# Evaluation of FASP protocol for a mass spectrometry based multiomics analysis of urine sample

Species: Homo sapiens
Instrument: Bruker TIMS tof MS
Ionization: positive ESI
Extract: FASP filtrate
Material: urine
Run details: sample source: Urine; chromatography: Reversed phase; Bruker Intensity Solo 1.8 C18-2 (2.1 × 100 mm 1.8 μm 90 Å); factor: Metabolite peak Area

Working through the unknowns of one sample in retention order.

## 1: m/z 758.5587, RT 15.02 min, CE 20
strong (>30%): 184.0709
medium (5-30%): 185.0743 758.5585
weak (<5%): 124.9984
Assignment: Likely the lipid PC 34:2 (C42H80NO8P, [M+H]+). This scan alone may not settle the call. Estimated probability 0.89.
Annotated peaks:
  124.9984: C2H6O4P+
  184.0709: C5H15NO4P+
  758.5585: C42H81NO8P+ (precursor)

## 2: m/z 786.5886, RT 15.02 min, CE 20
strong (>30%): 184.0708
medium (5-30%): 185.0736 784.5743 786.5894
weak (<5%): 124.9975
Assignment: The ion is C44H85NO8P+. Class: Glycerophospholipids. This scan alone may not settle the call. Estimated probability 0.94.
Annotated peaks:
  184.0708: C5H15NO4P+
  786.5894: C44H85NO8P+ (precursor)

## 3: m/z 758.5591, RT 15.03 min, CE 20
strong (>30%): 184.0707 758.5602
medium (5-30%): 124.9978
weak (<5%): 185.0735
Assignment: [M+H]+ of PC 34:2, C42H80NO8P. This scan alone may not settle the call. Estimated probability 0.90.
Annotated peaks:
  124.9978: C2H6O4P+
  184.0707: C5H15NO4P+
  758.5602: C42H81NO8P+ (precursor)

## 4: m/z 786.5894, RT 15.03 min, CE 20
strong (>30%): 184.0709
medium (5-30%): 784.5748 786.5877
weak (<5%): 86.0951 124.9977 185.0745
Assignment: Ion formula probably C44H85NO8P+. This scan alone may not settle the call. Estimated probability 0.89.
Annotated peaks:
  124.9977: C2H6O4P+
  184.0709: C5H15NO4P+
  786.5877: C44H85NO8P+ (precursor)

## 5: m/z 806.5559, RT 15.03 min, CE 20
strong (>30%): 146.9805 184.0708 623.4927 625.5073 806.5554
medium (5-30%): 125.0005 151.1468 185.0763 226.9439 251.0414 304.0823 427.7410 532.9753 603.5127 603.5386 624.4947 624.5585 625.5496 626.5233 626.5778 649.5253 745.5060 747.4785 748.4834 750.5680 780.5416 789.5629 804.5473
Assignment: Tentatively the lipid PC 38:6 (C46H80NO8P, [M+H]+). This scan alone may not settle the call. Estimated probability 0.68.
Annotated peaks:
  125.0005: C2H6O4P+
  151.1468: C11H19+
  184.0708: C5H15NO4P+
  649.5253: C40H74O4P+
  745.5060: C44H74O7P+
  748.4834: C42H71NO8P+
  750.5680: C44H81NO6P+
  780.5416: C44H79NO8P+

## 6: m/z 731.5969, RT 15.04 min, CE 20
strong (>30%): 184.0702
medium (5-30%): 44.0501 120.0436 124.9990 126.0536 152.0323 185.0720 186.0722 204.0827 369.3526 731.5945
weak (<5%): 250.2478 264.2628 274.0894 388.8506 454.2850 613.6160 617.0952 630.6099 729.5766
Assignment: Ion formula probably C41H84N2O6P+. Class: Sphingolipids. Estimated probability 0.84.
Annotated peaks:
  44.0501: C2H6N+
  120.0436: C7H6NO+
  126.0536: C6H8NO2+
  152.0323: C7H6NO3+
  184.0702: C5H15NO4P+
  369.3526: C27H45+
  731.5945: C41H84N2O6P+ (precursor)

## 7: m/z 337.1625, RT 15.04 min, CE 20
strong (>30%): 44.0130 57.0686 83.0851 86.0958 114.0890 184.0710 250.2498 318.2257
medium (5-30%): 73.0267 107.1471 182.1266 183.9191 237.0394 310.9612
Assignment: By mass alone: 86.0958 C5H12N+, 83.0851 C6H11+, 73.0267 C3H5O2+, 57.0686 C4H9+. No formula scored well. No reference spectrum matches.

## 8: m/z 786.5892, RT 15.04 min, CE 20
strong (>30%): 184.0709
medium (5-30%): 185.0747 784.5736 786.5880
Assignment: Ion formula probably C44H85NO8P+. Class: Glycerophospholipids. This scan alone may not settle the call. Estimated probability 0.87.
Annotated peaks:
  184.0709: C5H15NO4P+
  786.5880: C44H85NO8P+ (precursor)

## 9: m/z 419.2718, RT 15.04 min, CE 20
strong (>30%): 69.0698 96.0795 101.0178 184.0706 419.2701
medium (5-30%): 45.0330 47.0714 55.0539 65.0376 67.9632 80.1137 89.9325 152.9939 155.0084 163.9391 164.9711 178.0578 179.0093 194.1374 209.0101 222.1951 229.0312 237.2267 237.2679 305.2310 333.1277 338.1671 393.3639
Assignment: By mass alone: 69.0698 C5H9+, 55.0539 C4H7+, 45.0330 C2H5O+. No formula scored well. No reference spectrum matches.

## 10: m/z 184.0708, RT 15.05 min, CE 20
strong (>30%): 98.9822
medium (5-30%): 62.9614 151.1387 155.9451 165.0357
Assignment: Ion formula probably C5H15NO4P+. Possibly formed in the source. Estimated probability 0.76.
Annotated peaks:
  98.9822: H4O4P+

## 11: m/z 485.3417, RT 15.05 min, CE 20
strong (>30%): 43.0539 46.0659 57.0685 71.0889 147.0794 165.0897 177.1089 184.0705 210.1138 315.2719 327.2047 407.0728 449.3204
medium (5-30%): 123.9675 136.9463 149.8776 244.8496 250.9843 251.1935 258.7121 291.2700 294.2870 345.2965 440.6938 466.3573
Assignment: Mass differences fit 2 H2O to 449.3204. By mass alone: 57.0685 C4H9+, 46.0659 C2H8N+, 43.0539 C3H7+. No formula scored well. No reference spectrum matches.

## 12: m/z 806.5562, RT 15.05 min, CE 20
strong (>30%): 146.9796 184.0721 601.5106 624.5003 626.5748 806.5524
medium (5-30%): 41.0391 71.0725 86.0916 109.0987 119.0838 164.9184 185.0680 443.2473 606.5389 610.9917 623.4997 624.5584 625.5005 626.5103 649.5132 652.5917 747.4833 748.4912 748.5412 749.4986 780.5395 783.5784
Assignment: Mass differences fit C3H9N to 747.4833. By mass alone: 41.0391 C3H5+. No formula scored well. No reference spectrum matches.

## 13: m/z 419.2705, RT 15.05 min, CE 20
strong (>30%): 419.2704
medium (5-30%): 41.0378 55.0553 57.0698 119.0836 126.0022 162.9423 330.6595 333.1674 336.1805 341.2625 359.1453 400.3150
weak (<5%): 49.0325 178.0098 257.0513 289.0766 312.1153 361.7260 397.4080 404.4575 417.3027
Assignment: By mass alone: 57.0698 C4H9+, 55.0553 C4H7+, 41.0378 C3H5+. No formula scored well. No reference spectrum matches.

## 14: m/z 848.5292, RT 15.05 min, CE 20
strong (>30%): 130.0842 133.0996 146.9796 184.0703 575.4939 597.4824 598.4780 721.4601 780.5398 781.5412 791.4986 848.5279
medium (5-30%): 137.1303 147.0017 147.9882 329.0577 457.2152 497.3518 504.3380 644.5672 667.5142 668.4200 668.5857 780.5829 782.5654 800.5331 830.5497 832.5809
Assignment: Mass differences fit CH4S to 800.5331. No formula scored well. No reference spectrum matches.

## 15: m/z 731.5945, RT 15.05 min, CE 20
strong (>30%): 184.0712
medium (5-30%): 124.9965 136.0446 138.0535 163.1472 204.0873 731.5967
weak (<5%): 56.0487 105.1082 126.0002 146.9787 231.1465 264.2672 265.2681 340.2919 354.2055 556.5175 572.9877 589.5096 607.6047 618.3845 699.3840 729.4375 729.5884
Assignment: Ion formula probably C41H84N2O6P+. Estimated probability 0.58.
Annotated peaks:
  56.0487: C3H6N+
  124.9965: C4HN2O3+
  138.0535: C7H8NO2+
  163.1472: C12H19+
  184.0712: C5H15NO4P+
  264.2672: C18H34N+
  731.5967: C41H84N2O6P+ (precursor)

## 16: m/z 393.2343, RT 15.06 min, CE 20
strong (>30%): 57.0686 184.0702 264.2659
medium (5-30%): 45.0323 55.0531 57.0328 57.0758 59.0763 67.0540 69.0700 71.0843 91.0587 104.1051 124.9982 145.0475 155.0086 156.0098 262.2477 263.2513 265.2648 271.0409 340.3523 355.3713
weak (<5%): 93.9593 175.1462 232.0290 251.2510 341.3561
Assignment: By mass alone: 104.1051 C5H14NO+, 71.0843 C5H11+, 69.0700 C5H9+, 57.0686 C4H9+, 57.0328 C3H5O+, 55.0531 C4H7+, 45.0323 C2H5O+. No formula scored well. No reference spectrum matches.

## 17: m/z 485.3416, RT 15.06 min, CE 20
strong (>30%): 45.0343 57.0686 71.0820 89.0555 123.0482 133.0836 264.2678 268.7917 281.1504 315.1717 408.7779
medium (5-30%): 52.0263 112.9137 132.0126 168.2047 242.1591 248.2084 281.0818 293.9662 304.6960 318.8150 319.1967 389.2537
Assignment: By mass alone: 57.0686 C4H9+, 45.0343 C2H5O+. No formula scored well. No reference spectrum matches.

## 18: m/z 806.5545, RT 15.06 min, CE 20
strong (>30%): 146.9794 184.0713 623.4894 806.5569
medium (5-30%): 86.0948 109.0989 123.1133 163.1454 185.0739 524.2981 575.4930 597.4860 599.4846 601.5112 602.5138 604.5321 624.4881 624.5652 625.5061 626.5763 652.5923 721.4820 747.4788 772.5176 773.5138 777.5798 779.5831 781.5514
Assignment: Ion formula probably C46H81NO8P+. This scan alone may not settle the call. Estimated probability 0.90.
Annotated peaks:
  86.0948: C5H12N+
  109.0989: C8H13+
  163.1454: C12H19+
  184.0713: C5H15NO4P+
  602.5138: C38H68NO4+
  721.4820: C41H70O8P+
  772.5176: C45H75NO7P+

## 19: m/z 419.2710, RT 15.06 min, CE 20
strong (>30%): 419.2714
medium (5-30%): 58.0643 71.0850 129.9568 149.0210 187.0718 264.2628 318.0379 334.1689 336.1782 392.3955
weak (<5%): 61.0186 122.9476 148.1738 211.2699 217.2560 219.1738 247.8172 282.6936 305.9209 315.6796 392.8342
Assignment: By mass alone: 71.0850 C5H11+, 58.0643 C3H8N+. No formula scored well. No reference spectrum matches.
